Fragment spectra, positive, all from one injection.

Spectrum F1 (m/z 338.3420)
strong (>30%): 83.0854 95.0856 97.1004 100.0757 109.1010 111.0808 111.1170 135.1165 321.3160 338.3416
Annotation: C22H44NO+; most likely C22H43NO as [M+H]+. No structure assigned. Likely class: Fatty Acyls. Confidence 0.96. It comes off at 543 s.
Annotated peaks: 338.3416 = precursor; 321.3160 = C22H41O+ (loss of NH3); 135.1165 = C10H15+; 111.1170 = C8H15+; 111.0808 = C7H11O+; 109.1010 = C8H13+; 100.0757 = C5H10NO+; 97.1004 = C7H13+; 95.0856 = C7H11+; 83.0854 = C6H11+

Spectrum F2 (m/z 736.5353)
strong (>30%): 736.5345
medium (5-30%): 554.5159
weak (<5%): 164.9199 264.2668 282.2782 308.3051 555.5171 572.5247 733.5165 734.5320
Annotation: Ion formula C40H75NNaO9+; adduct and structure open. Another ion of the same compound would help confirm this. It comes off at 549 s.

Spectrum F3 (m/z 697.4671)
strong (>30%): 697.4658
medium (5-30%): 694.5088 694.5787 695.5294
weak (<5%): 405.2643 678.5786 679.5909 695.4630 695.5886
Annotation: Ion formula probably C40H66NaO8+. Another ion of the same compound would help confirm this. It comes off at 537 s.

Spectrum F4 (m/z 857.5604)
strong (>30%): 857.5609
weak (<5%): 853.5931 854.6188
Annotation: Ion formula probably C44H82NaO14+. Another ion of the same compound would help confirm this. It comes off at 459 s.

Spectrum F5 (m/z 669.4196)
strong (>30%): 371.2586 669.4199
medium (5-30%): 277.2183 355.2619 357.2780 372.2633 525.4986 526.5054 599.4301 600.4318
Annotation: Ion formula probably C34H62NaO11+. Another ion of the same compound would help confirm this. It comes off at 538 s.

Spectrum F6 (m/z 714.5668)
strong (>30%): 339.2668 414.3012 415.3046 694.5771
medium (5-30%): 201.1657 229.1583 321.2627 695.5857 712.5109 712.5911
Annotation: C44H76NO6+; most likely C44H75NO6 as [M+H]+. No structure assigned. Confidence 0.80. It comes off at 532 s.
Structure candidates for C44H75NO6 [M+H]+, most likely first: CCCCCCCCC=CCCCCCCCC(=O)OC1CCC2(C)C(CCC3C2CC(O)C2(C)C(C(C)CCC(=O)NCC(=O)O)CCC32)C1 (in silico) (0.13); not listed (0.87)
Annotated peaks: 414.3012 = C26H40NO3+; 339.2668 = C24H35O+; 321.2627 = C17H37O5+; 229.1583 = C16H21O+

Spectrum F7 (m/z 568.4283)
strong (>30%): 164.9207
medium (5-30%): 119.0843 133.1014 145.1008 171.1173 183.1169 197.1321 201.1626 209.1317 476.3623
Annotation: Low-mass fragments fit 171.1173 C13H15+, 145.1008 C11H13+, 133.1014 C10H13+. It comes off at 545 s.

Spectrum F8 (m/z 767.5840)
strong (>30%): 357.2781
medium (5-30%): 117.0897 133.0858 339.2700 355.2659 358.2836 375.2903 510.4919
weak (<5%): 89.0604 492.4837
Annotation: [M+H]+ of C48H78O7; a weak lead is CC(CCC(=O)OC1CCC2(C)C(CCC3C2CC(O)C2(C)C(C(C)CCC(=O)O)CCC32)C1)C1CCC2C3CCC4CC(O)CCC4(C)C3CC(O)C12C or something close to it. Likely class: Steroids and steroid derivatives. Confidence 0.52. It comes off at 516 s.
Structure candidates for C48H78O7 [M+H]+, most likely first: CC(CCC(=O)OC1CCC2(C)C(C1)CC(O)C1C2CCC2(C)C(C(C)CCC(=O)O)CCC12)C1CCC2C3C(O)CC4CC(O)CCC4(C)C3CCC12C (0.12); CC(CCC(=O)OC1CCC2(C)C(CCC3C2CC(O)C2(C)C(C(C)CCC(=O)O)CCC32)C1)C1CCC2C3CCC4CC(O)CCC4(C)C3CC(O)C12C (0.08); CC(CCC(=O)O)C1CCC2C3C(O)CC4CC(OC(=O)CCC(C)C5CCC6C7CCC8CC(O)CCC8(C)C7CC(O)C56C)CCC4(C)C3CCC12C (0.03); CC(CCC(=O)OC1CCC2(C)C(C1)CC(O)C1C2CCC2(C)C(C(C)CCC(=O)O)CCC12)C1CCC2C3CC(O)C4CC(O)CCC4(C)C3CCC12C (0.03); CC(CCC(=O)OC1CC2CC(O)CCC2(C)C2CCC3(C)C(C(C)CCC(=O)O)CCC3C12)C1CCC2C3C(O)CC4CC(O)CCC4(C)C3CCC12C (0.03); not listed (0.71)
Annotated peaks: 375.2903 = C24H39O3+; 357.2781 = C24H37O2+; 339.2700 = C24H35O+

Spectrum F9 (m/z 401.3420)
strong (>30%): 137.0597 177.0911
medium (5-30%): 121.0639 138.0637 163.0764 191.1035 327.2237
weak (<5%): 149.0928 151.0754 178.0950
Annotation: Ion formula probably C27H45O2+. Another ion of the same compound would help confirm this. Confidence 0.59. It comes off at 490 s.
Annotated peaks: 177.0911 = C11H13O2+; 137.0597 = C8H9O2+; 121.0639 = C8H9O+

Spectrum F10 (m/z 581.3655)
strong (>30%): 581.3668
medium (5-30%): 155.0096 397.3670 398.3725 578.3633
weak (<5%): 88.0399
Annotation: Ion formula probably C30H54NaO9+. Another ion of the same compound would help confirm this. Confidence 0.71. It comes off at 506 s.
Annotated peaks: 581.3668 = precursor; 397.3670 = C25H49O3+

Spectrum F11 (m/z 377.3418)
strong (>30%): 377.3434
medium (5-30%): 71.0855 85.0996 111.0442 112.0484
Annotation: Likely 5-Nonadecylresorcinol, CCCCCCCCCCCCCCCCCCCc1cc(O)cc(O)c1 or a close isomer (C25H44O2, [M+H]+). Likely class: Phenols. Confidence 0.74. It comes off at 560 s.
Structure candidates for C25H44O2 [M+H]+, most likely first: 5-Nonadecylresorcinol, CCCCCCCCCCCCCCCCCCCc1cc(O)cc(O)c1 (0.74); not listed (0.26)
Annotated peaks: 377.3434 = precursor; 111.0442 = C6H7O2+; 71.0855 = C5H11+

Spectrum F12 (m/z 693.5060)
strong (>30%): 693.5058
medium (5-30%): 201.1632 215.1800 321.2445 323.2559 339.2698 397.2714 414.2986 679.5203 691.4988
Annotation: Ion formula C42H70NaO6+; adduct and structure open. Another ion of the same compound would help confirm this. It comes off at 564 s.

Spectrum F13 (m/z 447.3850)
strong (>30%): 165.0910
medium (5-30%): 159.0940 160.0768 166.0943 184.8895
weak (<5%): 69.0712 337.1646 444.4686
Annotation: Ion formula probably C29H51O3+. Likely class: Prenol lipids. Confidence 0.72. It comes off at 530 s.
Structure candidates for C29H50O3 [M+H]+, most likely first: 13-hydroxy-alpha-tocopherol, Cc1c(C)c2c(c(C)c1O)CCC(C)(CCCC(C)CCCC(C)CCCC(C)CO)O2 (0.16); Cc1c(C)c2c(c(C)c1O)CCC(C)(CCCC(C)CC(O)CC(C)CCCC(C)C)O2 (0.06); Tocopherylquinone, CC1=C(C)C(=O)C(CCC(C)(O)CCCC(C)CCCC(C)CCCC(C)C)=C(C)C1=O (0.04); Cc1c(C)c2c(c(C)c1O)CCC(C)(CCCCCCCCCCCCCCCCO)O2 (0.03); not listed (0.71)
Annotated peaks: 165.0910 = C10H13O2+

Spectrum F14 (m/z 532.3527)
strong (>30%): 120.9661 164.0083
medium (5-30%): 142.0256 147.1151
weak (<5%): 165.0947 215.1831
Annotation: [M+Na]+ of C29H52NO4P; a weak lead is CC(C)CCCC(C)C1CCC2C3CC=C4CC(OP(=O)(O)OCCN)CCC4(C)C3CCC12C or something close to it. Likely class: Steroids and steroid derivatives. Confidence 0.65. It comes off at 475 s.
Structure candidates for C29H52NO4P [M+Na]+, most likely first: CC(C)CCCC(C)C1CCC2C3CC=C4CC(OP(=O)(O)OCCN)CCC4(C)C3CCC12C (0.25); not listed (0.75)
Annotated peaks: 164.0083 = C2H8NNaO4P+

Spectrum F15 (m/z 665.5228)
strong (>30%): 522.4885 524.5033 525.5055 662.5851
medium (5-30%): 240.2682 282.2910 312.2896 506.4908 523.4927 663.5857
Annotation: Tentatively the lipid PE-Cer 33:0;O3 (C35H73N2O7P, [M+H]+). Confidence 0.56. It comes off at 534 s.
Annotated peaks: 524.5033 = C33H66NO3+; 522.4885 = C33H64NO3+; 506.4908 = C33H64NO2+; 312.2896 = C19H38NO2+; 240.2682 = C16H34N+

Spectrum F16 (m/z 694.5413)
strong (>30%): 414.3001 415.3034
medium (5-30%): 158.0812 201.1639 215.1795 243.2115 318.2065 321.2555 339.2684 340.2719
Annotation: [M+H-H2O]+ of C44H73NO6; a weak lead is CCCCCC=CCC=CCCCCCCCC(=O)OC1CCC2(C)C(CCC3C2CC(O)C2(C)C(C(C)CCC(=O)NCC(=O)O)CCC32)C1 or something close to it. Confidence 0.58. It comes off at 574 s.
Structure candidates for C44H73NO6 [M+H-H2O]+, most likely first: CCCCCC=CCC=CCCCCCCCC(=O)OC1CCC2(C)C(CCC3C2CC(O)C2(C)C(C(C)CCC(=O)NCC(=O)O)CCC32)C1 (0.58); not listed (0.42)
Annotated peaks: 414.3001 = C26H40NO3+; 339.2684 = C24H35O+; 318.2065 = C19H28NO3+; 243.2115 = C18H27+; 215.1795 = C16H23+; 201.1639 = C15H21+; 158.0812 = C7H12NO3+

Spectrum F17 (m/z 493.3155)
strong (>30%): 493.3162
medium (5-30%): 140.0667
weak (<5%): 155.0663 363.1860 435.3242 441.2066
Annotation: Ion formula probably C26H46NaO7+. Another ion of the same compound would help confirm this. It comes off at 471 s.

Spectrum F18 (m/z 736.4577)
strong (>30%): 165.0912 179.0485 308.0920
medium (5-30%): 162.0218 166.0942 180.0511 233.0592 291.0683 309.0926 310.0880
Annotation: C39H66N3O8S+; most likely C39H65N3O8S as [M+H]+. No structure assigned. Confidence 0.90. It comes off at 479 s.
Annotated peaks: 291.0683 = C15H15O4S+; 165.0912 = C10H13O2+; 162.0218 = C5H8NO3S+

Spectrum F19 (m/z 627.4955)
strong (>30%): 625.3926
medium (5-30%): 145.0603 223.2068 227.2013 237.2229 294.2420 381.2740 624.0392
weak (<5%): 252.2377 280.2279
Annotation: Ion formula probably C35H67N2O7+. Much of the strong signal is not assigned to this ion. It comes off at 577 s.

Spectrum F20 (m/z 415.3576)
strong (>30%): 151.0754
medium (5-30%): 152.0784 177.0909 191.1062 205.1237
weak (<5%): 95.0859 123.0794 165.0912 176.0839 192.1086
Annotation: C28H47O2+; most likely C28H46O2 as [M+H]+. No structure assigned. Likely class: Prenol lipids. Confidence 0.70. It comes off at 506 s.
Structure candidates for C28H46O2 [M+H]+, most likely first: CC(C)=CCCC(C)CCCC(C)CCCC1(C)CCc2cc(O)c(C)c(C)c2O1 (0.28); CC(C)=CCCC(C)CCCC(C)CCCC1(C)CCc2c(C)c(O)cc(C)c2O1 (0.13); not listed (0.59)
Annotated peaks: 191.1062 = C12H15O2+; 177.0909 = C11H13O2+; 165.0912 = C10H13O2+; 151.0754 = C9H11O2+

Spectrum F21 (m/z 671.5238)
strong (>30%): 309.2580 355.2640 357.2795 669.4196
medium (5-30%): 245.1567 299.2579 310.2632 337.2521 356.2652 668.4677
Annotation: C42H71O6+; most likely C42H70O6 as [M+H]+. No structure assigned. Likely class: Steroids and steroid derivatives. This scan alone may not settle the call. Confidence 0.89. It comes off at 564 s.
Annotated peaks: 357.2795 = C24H37O2+; 355.2640 = C24H35O2+; 337.2521 = C24H33O+; 309.2580 = C23H33+; 299.2579 = C18H35O3+

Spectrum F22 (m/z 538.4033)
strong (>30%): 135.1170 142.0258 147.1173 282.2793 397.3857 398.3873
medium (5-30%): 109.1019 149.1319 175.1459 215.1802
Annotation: C31H57NO4P+; most likely C31H56NO4P as [M+H]+. No structure assigned. Confidence 0.79. It comes off at 521 s.
Structure candidates, most likely first: C=COP(=O)(OCC)OC1CCC2(C)C(=CCC3C2CCC2(C)C(C(C)CCCC(C)C)CCC32)C1 as [M+NH4]+ (0.14); CCC(CCC(C)C1CCC2C3CC=C4CC(OP(=O)(O)OCCN)CCC4(C)C3CCC12C)C(C)C as [M+H]+ (0.13); not listed (0.73)
Annotated peaks: 282.2793 = C18H36NO+; 215.1802 = C16H23+; 149.1319 = C11H17+; 147.1173 = C11H15+; 142.0258 = C2H9NO4P+; 135.1170 = C10H15+; 109.1019 = C8H13+

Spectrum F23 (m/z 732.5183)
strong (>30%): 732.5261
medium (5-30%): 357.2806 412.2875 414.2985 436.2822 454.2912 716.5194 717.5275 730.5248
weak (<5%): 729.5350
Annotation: No confident match or formula. It comes off at 574 s.

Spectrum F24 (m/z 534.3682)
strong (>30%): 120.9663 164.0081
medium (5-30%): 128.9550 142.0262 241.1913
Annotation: C29H54NNaO4P+; most likely C29H54NO4P as [M+Na]+. No structure assigned. Likely class: Steroids and steroid derivatives. Confidence 0.87. It comes off at 487 s.
Structure candidates for C29H54NO4P [M+Na]+, most likely first: CC(C)CCCC(C)C1CCC2C3CCC4CC(OP(=O)(O)OCCN)CCC4(C)C3CCC12C (in silico) (0.21); not listed (0.79)
Annotated peaks: 164.0081 = C2H8NNaO4P+

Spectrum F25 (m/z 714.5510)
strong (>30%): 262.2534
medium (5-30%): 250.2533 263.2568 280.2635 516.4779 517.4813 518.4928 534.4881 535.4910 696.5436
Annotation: Tentatively the lipid HexCer 34:2;O3 (C40H75NO9, [M+H]+). Confidence 0.53. It comes off at 549 s.
Annotated peaks: 696.5436 = C40H74NO8+ (loss of H2O); 534.4881 = C34H64NO3+; 518.4928 = C34H64NO2+; 516.4779 = C34H62NO2+; 280.2635 = C18H34NO+; 262.2534 = C18H32N+; 250.2533 = C17H32N+

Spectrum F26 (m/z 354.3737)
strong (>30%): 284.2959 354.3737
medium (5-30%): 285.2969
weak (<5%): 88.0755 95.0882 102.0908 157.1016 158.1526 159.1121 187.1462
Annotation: C23H48NO+; most likely C23H47NO as [M+H]+. No structure assigned. Likely class: Fatty Acyls. Confidence 0.99. It comes off at 561 s.
Structure candidates for C23H47NO [M+H]+, most likely first: amylamine-C18:0, CCCCCCCCCCCCCCCCCC(=O)NCCCCC (0.30); N-(3-methylbutyl)octadecanamide, CCCCCCCCCCCCCCCCCC(=O)NCCC(C)C (0.14); CCCCCNC(=O)CCCCCCCCCCCCCCC(C)C (in silico) (0.05); CCCCCCCCCCCCCCCCCC(=O)NCC(C)CC (in silico) (0.04); not listed (0.47)
Annotated peaks: 354.3737 = precursor; 284.2959 = C18H38NO+ (loss of C5H10); 102.0908 = C5H12NO+; 88.0755 = C4H10NO+

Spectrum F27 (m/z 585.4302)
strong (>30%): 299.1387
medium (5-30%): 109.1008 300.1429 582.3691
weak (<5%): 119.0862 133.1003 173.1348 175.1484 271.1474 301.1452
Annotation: Ion formula C40H57O3+; adduct and structure open. This scan alone may not settle the call. Much of the strong signal is not assigned to this ion. It comes off at 512 s.

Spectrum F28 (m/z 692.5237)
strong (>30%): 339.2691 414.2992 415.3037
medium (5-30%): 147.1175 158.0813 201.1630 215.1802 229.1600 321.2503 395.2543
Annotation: Low-mass fragments fit 158.0813 C7H12NO3+, 147.1175 C11H15+. Tentative formulas, best first: C39H70N3O7+ (score 0.15, explains 89%). It comes off at 555 s.

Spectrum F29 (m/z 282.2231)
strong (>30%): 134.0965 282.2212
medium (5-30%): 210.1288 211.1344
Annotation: Tentatively N-phenyl-4-(2,4,4-trimethylpentan-2-yl)aniline, CC(C)(C)CC(C)(C)c1ccc(Nc2ccccc2)cc1 (C20H27N, [M+H]+). Likely class: Benzene and substituted derivatives. Confidence 0.57. It comes off at 486 s.
Structure candidates for C20H27N [M+H]+, most likely first: N-phenyl-4-(2,4,4-trimethylpentan-2-yl)aniline, CC(C)(C)CC(C)(C)c1ccc(Nc2ccccc2)cc1 (0.57); DBDPA, CC(C)(C)c1ccc(Nc2ccc(C(C)(C)C)cc2)cc1 (0.10); 4-(2-methylheptan-2-yl)-N-phenylaniline, CCCCCC(C)(C)c1ccc(Nc2ccccc2)cc1 (0.06); not listed (0.27)
Annotated peaks: 282.2212 = precursor; 211.1344 = C15H17N+•; 210.1288 = C15H16N+ (loss of C5H12); 134.0965 = C9H12N+

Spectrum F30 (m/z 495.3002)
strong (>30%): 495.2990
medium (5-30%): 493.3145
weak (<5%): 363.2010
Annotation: Ion formula probably C33H39N2O2+. This scan alone may not settle the call. It comes off at 540 s.

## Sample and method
Species: Homo sapiens
Instrument: maXis
Preparation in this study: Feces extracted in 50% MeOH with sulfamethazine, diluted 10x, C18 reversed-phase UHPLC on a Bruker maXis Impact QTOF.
Clinical group: HIV infection with opioid and methamphetamine addiction
Material: feces
Method: C18 RP-UHPLC, Bruker maXis Impact
Extract: 50% methanol
Treatment: no buffer
Study: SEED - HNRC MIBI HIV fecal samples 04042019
